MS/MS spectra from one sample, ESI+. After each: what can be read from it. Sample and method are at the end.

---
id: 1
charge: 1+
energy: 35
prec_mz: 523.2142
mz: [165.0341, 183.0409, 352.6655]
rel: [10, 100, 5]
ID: No annotation. Retention 19.3 min.

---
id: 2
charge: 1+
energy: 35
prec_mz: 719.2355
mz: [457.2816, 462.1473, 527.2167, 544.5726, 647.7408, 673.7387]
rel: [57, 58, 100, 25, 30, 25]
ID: Formula candidates: C26H43N2O21+ (62% of fragment height). Retention 19.7 min.

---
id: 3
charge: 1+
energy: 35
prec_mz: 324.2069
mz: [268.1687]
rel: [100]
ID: Ion formula probably C20H26N3O+. Retention 17.4 min.

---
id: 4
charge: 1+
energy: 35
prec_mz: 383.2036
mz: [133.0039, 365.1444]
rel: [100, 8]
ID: No confident match or formula. Retention 23.6 min.

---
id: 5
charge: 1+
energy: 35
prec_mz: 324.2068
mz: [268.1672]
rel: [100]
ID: Ion formula probably C20H26N3O+. This scan alone may not settle the call. Retention 18.5 min.

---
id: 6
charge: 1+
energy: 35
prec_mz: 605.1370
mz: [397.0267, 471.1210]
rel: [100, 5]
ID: Formula candidates: C24H29O18+ (81% of fragment height). Retention 17.5 min.

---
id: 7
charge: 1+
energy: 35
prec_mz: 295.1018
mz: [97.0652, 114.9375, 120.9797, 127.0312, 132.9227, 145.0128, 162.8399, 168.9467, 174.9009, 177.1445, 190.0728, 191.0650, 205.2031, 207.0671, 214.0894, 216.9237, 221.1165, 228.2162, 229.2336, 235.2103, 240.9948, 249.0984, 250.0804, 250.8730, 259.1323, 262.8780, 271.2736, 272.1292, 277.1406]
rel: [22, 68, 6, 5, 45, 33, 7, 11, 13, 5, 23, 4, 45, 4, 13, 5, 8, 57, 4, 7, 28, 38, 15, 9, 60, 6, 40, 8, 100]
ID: Neutral losses: CH3NO to 250.0804. Fragments with one fitting formula: 97.0652 C6H9O+. Retention 22.6 min.

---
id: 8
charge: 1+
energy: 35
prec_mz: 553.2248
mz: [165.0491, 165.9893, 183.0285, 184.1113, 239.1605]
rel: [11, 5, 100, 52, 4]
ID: No confident match or formula. Retention 24.0 min.

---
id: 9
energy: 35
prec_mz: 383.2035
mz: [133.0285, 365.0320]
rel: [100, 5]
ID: Formula candidates: C18H32NaO7+ (65% of fragment height); C24H31O2S+ (65% of fragment height). Retention 23.5 min.

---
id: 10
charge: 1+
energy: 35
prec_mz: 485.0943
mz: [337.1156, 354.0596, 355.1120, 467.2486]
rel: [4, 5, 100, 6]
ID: Unassigned. Retention 24.4 min.

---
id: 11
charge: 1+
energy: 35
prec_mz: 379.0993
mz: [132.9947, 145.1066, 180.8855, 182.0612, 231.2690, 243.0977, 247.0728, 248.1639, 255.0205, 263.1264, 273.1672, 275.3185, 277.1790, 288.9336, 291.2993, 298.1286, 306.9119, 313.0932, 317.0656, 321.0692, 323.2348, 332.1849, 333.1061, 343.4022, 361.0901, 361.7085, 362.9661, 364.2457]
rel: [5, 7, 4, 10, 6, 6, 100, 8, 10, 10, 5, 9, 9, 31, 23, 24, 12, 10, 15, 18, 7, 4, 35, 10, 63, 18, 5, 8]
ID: Neutral losses: H2O to 361.0901. Retention 19.1 min.

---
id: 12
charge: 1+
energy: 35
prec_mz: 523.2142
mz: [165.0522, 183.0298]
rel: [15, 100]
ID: No annotation. Retention 18.7 min.

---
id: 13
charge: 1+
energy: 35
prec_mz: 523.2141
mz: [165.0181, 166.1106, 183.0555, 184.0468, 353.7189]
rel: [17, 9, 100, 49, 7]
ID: Unknown. Retention 18.0 min.

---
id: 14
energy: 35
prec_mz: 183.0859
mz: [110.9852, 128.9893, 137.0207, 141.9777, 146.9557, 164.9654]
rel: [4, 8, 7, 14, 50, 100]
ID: Likely inorganic or metal-containing ion. This scan alone may not settle the call. Retention 20.2 min.

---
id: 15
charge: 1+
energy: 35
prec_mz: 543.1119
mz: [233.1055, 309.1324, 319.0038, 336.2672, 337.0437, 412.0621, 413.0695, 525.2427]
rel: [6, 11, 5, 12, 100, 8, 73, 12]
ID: Formula candidates: C20H24N4O12P+ (72% of fragment height). Retention 24.3 min.

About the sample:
Listed for the study as a whole: Petroselinum crispum, blank sample
Mass spectrometer: LTQ-FT (Thermo Fisher Scientific)
Sample: cultivar: Paramount; tissue: shoot; treatment: cultivation shelf grown, 15N labeled; organism: Petroselinum crispum
Title: LC-MS analysis of parsley
